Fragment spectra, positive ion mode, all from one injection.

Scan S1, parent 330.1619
[86.0911,112] [119.0826,109][C4H11N2O2+] [120.0651,1000][C4H10NO3+] [144.0800,140][C10H10N+] [171.1058,137] [183.0502,192] [183.1139,608][C9H15N2O2+] [184.1127,247][C13H14N+] [185.1561,117] [187.0994,137] [199.1772,179] [200.0913,174][C9H14NO4+] [201.0767,214][C9H13O5+] [203.0771,107] [203.1328,110] [211.0992,209] [212.1412,102] [213.1550,459] [215.1039,187][C9H15N2O4+] [215.1260,139] [217.1150,763] [219.1198,134] [225.1180,105] [227.0961,147] [227.1747,419][C12H23N2O2+] [304.0855,112] [312.1550,356][C14H22N3O5+] [330.1636,341][C14H24N3O6+ precursor]
What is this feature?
Best ion formula, uncertain: C14H24N3O6+. This scan alone may not settle the call. (p = 0.69). Observed at 81 s.

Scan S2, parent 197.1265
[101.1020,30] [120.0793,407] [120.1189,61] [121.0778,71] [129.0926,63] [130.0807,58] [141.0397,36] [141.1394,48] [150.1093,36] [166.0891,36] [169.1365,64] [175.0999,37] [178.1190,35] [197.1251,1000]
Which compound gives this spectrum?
Low-mass fragments fit 141.1394 C8H17N2+, 129.0926 C7H13O2+. Formula: undetermined. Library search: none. Observed at 92 s.

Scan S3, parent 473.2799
[116.0716,155][C5H10NO2+] [120.0814,46][C8H10N+] [155.0822,43][C7H11N2O2+] [169.1342,80][C9H17N2O+] [173.1257,131] [183.1469,65][C10H19N2O+] [201.1211,60][C9H17N2O3+] [211.1458,78] [217.1318,92] [229.1120,44] [229.1536,1000][C11H21N2O3+] [230.1570,167] [244.1308,93] [245.1252,87] [263.1368,145] [302.1433,74] [331.1625,126][C18H23N2O4+] [332.1332,70] [337.2220,47][C17H29N4O3+] [341.1889,46] [354.1671,43][C21H24NO4+] [360.1874,91][C19H26N3O4+] [365.2118,46] [470.2927,51] [471.1869,48] [471.2333,45] [471.3038,43] [473.2731,229][C25H37N4O5+ precursor]
Best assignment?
Ion C25H37N4O5+, likely [M+H]+ of C25H36N4O5; structure open. Likely class: Polypeptides. This scan alone may not settle the call. (p = 0.86). Observed at 177 s.
Candidates for C25H36N4O5 [M+H]+, with the chance of each: CCC(C)C(NC(=O)C1CCCN1C(=O)C(Cc1ccccc1)NC(=O)C1CCCN1)C(=O)O (in silico) 0.15; CC(C)CC(NC(=O)C1CCCN1C(=O)C(Cc1ccccc1)NC(=O)C1CCCN1)C(=O)O (in silico) 0.03; something else 0.82

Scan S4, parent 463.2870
[86.0964,383][C5H12N+] [102.0540,162][C4H8NO2+] [116.0683,47] [118.0856,1000][C5H12NO2+] [119.0875,94] [129.0999,414] [183.1465,137][C8H20N2NaO+] [195.1107,61] [197.1268,57] [198.1235,126] [215.1367,112] [226.1166,561] [227.1184,70] [228.1678,400] [229.1529,324] [231.1199,48] [231.1671,583] [243.1331,76] [244.1298,59] [339.1988,284] [342.1997,64] [342.2539,62] [348.2022,69] [360.2040,48] [404.7475,103] [453.2757,155] [454.2871,66] [463.2826,60]
Identity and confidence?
Best ion formula, uncertain: C22H40N4NaO5+. Another ion of the same compound would help confirm this. (p = 0.67). Observed at 179 s.

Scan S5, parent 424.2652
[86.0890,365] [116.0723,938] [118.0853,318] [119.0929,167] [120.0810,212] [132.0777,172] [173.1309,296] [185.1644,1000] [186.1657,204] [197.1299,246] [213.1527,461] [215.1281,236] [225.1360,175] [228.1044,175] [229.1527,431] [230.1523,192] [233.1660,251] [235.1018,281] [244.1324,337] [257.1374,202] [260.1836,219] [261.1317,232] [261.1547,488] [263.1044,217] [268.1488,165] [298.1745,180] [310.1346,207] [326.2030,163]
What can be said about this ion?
Low-mass fragments fit 118.0853 C5H12NO2+, 116.0723 C5H10NO2+. Formula: undetermined. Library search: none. Observed at 205 s.

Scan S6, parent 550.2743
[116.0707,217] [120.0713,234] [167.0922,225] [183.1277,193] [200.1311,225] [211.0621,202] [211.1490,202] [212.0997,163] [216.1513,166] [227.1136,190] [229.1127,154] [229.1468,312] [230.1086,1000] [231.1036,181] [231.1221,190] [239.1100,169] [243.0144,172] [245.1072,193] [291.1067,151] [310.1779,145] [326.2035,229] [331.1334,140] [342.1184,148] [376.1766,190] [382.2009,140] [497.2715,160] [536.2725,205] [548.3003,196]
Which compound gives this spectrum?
Low-mass fragments fit 116.0707 C5H10NO2+. Candidate ion formulas, none certain: C25H45NO10P+ (95% of fragment height). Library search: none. Observed at 250 s.

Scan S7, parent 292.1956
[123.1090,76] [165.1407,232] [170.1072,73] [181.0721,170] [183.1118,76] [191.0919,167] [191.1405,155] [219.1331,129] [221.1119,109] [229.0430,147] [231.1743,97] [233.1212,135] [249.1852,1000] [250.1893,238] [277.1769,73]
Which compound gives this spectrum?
Best ion formula, uncertain: C18H27O3+. What was isolated is the M+1 isotope of that ion. Observed at 343 s.

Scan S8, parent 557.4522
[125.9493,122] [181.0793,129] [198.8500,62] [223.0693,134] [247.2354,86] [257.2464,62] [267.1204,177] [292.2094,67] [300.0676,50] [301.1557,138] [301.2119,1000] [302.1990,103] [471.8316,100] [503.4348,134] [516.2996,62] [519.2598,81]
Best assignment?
Candidate ion formulas, none certain: C31H61N2O6+ (68% of fragment height). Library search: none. Observed at 460 s.

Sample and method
Organism: Staphylococcus intermedius
Acquired on: maXis
Preparation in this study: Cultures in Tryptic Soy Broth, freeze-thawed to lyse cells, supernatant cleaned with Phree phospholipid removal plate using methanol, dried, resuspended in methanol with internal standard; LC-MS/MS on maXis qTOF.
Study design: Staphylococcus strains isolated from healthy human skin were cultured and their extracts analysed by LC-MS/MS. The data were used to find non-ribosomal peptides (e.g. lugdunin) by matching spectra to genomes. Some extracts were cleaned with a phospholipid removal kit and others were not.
Sample: medium: Tryptic Soy Broth; setting: healthy human skin isolate; extract: methanol; material: bacterial culture supernatant extract
Data set: Staphylococcus healthy skin isolates
